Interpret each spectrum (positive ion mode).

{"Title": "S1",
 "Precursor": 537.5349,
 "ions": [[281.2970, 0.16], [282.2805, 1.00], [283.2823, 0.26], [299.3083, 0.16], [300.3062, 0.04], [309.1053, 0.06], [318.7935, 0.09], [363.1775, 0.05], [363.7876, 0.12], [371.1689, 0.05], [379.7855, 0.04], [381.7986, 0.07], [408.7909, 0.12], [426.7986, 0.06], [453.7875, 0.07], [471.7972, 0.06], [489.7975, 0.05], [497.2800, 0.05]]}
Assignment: Peaks explained: 299.3083 C18H39N2O+, 282.2805 C18H36NO+, 281.2970 C18H37N2+. Tentatively N-[2-(hexadecanoylamino)ethyl]hexadecanamide, CCCCCCCCCCCCCCCC(=O)NCCNC(=O)CCCCCCCCCCCCCCC or a related isomer (C34H68N2O2, [M+H]+). Elutes at 630 s.
Candidates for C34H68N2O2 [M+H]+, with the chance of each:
- 0.64 N-[2-(hexadecanoylamino)ethyl]hexadecanamide, CCCCCCCCCCCCCCCC(=O)NCCNC(=O)CCCCCCCCCCCCCCC
- 0.36 other

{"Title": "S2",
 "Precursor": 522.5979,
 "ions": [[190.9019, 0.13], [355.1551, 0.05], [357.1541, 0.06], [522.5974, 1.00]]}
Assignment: Tentative composition C36H76N+. A better scan would help confirm this. Elutes at 615 s.

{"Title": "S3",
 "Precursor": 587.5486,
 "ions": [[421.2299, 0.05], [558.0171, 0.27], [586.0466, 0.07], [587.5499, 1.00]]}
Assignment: Ion formula C36H72N2NaO2+; adduct and structure open. Another ion of the same compound would help confirm this. Elutes at 632 s.

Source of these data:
Source: Acinonyx jubatus
MS platform: maXis
Study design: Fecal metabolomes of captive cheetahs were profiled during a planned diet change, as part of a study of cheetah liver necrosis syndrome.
Sample metadata: material: feces; extract: 50% methanol; method: C18 UHPLC, maXis Q-TOF, positive mode; treatment: diet transition phase 1
Project: SEED - Cheetah diet / livers necrosis study - Ion Identity Networking
